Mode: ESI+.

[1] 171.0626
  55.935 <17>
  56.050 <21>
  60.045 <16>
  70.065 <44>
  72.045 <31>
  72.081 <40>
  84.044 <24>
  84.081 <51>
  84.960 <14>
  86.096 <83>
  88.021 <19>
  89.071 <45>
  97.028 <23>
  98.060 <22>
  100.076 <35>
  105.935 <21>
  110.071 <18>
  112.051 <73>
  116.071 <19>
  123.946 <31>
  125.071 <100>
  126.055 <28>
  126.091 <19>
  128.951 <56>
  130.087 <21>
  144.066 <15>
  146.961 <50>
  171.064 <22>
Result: Fragments with one fitting formula: 89.071 C3H9N2O+. RT = 0.5 min

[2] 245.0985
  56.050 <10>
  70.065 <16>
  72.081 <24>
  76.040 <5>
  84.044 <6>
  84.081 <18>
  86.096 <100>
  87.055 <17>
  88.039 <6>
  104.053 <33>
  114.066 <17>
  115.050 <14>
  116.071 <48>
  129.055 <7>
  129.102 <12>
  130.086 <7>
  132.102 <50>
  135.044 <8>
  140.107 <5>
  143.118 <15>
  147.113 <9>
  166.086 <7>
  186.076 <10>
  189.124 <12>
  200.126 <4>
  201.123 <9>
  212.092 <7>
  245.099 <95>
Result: Not annotated. RT = 0.8 min

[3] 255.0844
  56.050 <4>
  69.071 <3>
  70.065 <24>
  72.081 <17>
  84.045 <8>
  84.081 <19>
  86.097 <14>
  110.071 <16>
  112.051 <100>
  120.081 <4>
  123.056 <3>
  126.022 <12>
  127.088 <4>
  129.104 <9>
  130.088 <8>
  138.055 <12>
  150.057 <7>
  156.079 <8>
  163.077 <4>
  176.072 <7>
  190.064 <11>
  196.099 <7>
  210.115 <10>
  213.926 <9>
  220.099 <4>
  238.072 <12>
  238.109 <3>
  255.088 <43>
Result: Fragments with one fitting formula: 138.055 C7H8NO2+, 84.081 C5H10N+, 84.045 C4H6NO+, 72.081 C4H10N+, 70.065 C4H8N+. RT = 0.9 min

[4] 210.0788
  56.050 <5> (C3H6N+)
  57.070 <18> (C4H9+)
  69.071 <15> (C5H9+)
  70.065 <34> (C4H8N+)
  72.082 <11> (C4H10N+)
  84.045 <8> (C4H6NO+)
  84.081 <34> (C5H10N+)
  85.066 <13> (C5H9O+)
  86.096 <42> (C5H12N+)
  91.055 <6> (C7H7+)
  98.061 <10> (C5H8NO+)
  103.055 <5>
  107.086 <18>
  109.102 <5>
  110.073 <14>
  120.081 <100>
  121.066 <5>
  126.022 <79> (C2H8NO3S+ loss of C5H8O)
  129.104 <12>
  149.060 <22>
  150.056 <7>
  151.076 <5>
  166.088 <5>
  167.070 <38>
  175.122 <25>
  181.089 <14>
  186.967 <7>
  192.105 <10>
Result: Ion C7H16NO4S+, likely [M+H]+ of C7H15NO4S; structure open. This scan alone may not settle the call. Confidence 0.86. RT = 0.9 min.
Chance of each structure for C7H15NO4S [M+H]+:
- Tau-C5:0, CCCCC(=O)NCCS(=O)(=O)O (in silico): 0.07
- CC(C)CC(=O)NCCS(=O)(=O)O (in silico): 0.04
- something else: 0.89

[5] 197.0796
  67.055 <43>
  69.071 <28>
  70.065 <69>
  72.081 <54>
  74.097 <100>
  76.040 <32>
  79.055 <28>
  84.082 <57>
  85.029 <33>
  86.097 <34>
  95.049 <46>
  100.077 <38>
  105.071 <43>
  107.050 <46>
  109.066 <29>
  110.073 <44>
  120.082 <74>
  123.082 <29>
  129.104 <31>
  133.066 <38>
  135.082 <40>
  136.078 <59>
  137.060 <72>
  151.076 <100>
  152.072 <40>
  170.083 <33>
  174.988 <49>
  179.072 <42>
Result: Fragments with one fitting formula: 85.029 C4H5O2+, 76.040 C2H6NO2+, 69.071 C5H9+, 67.055 C5H7+. RT = 0.9 min

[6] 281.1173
  60.045 <2>
  70.065 <6> (C4H8N+)
  72.081 <5> (C4H10N+)
  74.061 <2>
  84.081 <6> (C5H10N+)
  86.096 <89> (C5H12N+)
  87.100 <5>
  88.022 <14> (C3H6NS+)
  120.081 <14> (C8H10N+)
  126.022 <10> (C2H8NO3S+)
  128.107 <100> (C7H14NO+)
  129.103 <3>
  129.112 <8>
  130.032 <11> (C5H8NOS+)
  130.088 <2>
  136.064 <2>
  136.076 <7> (C8H10NO+)
  137.062 <3>
  156.102 <28> (C8H14NO2+)
  157.107 <2>
  158.027 <9>
  166.086 <4>
  177.103 <6> (C10H13N2O+)
  241.035 <3>
  264.093 <2>
Result: Ion C10H21N2O5S+, likely [M+H]+ of C10H20N2O5S; structure open. Confidence 0.76. RT = 1.1 min

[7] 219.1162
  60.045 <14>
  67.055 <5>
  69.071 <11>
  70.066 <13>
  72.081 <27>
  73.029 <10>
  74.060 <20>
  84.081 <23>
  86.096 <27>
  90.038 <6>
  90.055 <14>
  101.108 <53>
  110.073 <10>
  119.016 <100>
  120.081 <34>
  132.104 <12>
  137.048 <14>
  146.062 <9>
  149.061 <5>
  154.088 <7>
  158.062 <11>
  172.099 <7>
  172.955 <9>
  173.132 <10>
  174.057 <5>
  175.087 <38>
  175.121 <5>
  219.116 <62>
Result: Fragments with one fitting formula: 101.108 C5H13N2+, 90.055 C3H8NO2+, 86.096 C5H12N+, 84.081 C5H10N+, 74.060 C3H8NO+, 73.029 C3H5O2+, 72.081 C4H10N+, 70.066 C4H8N+, 69.071 C5H9+, 60.045 C2H6NO+. RT = 1.1 min

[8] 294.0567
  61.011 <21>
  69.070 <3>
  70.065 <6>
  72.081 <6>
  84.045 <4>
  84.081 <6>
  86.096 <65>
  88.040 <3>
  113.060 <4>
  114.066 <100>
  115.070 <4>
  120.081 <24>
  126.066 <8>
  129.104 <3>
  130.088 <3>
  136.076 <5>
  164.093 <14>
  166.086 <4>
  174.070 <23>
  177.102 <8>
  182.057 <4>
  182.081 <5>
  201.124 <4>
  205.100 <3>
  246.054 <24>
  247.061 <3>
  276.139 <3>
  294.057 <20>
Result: Losses from the precursor: CH4S to 246.054. Fragments with one fitting formula: 86.096 C5H12N+, 84.081 C5H10N+, 72.081 C4H10N+, 70.065 C4H8N+. RT = 1.1 min

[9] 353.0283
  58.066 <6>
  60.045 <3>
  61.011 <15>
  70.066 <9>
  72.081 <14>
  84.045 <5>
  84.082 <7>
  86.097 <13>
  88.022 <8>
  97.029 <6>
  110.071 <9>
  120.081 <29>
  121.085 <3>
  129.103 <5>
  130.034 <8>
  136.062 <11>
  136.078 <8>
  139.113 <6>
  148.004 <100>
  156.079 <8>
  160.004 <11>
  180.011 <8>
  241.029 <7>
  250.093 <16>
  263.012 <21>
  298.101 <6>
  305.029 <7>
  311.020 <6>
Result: Fragments with one fitting formula: 120.081 C8H10N+, 97.029 C5H5O2+, 86.097 C5H12N+, 84.082 C5H10N+, 72.081 C4H10N+, 70.066 C4H8N+, 58.066 C3H8N+. RT = 1.2 min

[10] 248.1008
  70.065 <17> (C4H8N+)
  72.081 <12> (C4H10N+)
  84.045 <5> (C4H6NO+)
  84.081 <12> (C5H10N+)
  86.096 <46>
  87.101 <9>
  110.071 <7> (C5H8N3+)
  120.082 <8>
  129.104 <6>
  130.088 <5>
  144.083 <10>
  146.062 <5>
  158.096 <20> (C11H12N+ loss of CH2N2O3)
  162.057 <5>
  168.080 <8>
  172.078 <16>
  177.094 <6>
  185.136 <6>
  190.053 <10>
  203.144 <11>
  213.115 <6>
  214.086 <19>
  230.070 <5>
  230.092 <100> (C12H12N3O2+ loss of H2O)
  231.099 <14> (C12H13N3O2+•)
  231.120 <11>
  232.096 <35>
  248.103 <22> (precursor)
Result: Tentative composition C12H14N3O3+. Confidence 0.76. RT = 1.6 min

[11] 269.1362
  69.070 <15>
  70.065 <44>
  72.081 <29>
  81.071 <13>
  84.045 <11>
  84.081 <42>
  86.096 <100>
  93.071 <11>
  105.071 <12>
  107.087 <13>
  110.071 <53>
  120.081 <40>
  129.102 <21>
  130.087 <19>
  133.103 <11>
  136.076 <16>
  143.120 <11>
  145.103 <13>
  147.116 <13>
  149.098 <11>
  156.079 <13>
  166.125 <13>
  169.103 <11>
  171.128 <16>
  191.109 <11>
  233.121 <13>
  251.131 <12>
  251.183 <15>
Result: Fragments with one fitting formula: 147.116 C11H15+, 130.087 C6H12NO2+, 120.081 C8H10N+, 93.071 C7H9+, 86.096 C5H12N+, 84.081 C5H10N+, 81.071 C6H9+, 72.081 C4H10N+, 70.065 C4H8N+, 69.070 C5H9+. RT = 2.0 min

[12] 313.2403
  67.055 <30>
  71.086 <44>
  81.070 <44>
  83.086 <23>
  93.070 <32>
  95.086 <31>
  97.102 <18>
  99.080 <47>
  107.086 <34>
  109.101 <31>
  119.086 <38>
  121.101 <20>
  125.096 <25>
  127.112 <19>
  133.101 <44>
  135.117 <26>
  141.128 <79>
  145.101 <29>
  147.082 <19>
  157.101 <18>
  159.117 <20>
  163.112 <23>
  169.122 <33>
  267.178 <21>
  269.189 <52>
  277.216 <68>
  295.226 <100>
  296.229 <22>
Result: Fragments with one fitting formula: 135.117 C10H15+, 121.101 C9H13+, 109.101 C8H13+, 107.086 C8H11+, 97.102 C7H13+, 95.086 C7H11+, 93.070 C7H9+, 83.086 C6H11+, 81.070 C6H9+, 71.086 C5H11+, 67.055 C5H7+. RT = 4.2 min

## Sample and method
Sample origin: Mus musculus
Instrument: Q-Exactive
Study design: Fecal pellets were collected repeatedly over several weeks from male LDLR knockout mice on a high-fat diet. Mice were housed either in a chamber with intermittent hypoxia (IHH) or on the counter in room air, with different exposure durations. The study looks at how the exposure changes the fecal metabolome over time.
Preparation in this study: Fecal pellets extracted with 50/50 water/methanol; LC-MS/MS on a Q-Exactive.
Run details: time: collection 5; cage: 4; material: feces; latitude and longitude as deposited: 32.84 N, 117.26 W; medium: high-fat diet; treatment: room air control; dose: 8 weeks; extract: 50/50 water/methanol; setting: On counter; genotype: LDLR knockout
Data set: Mouse Fecal Metabolites
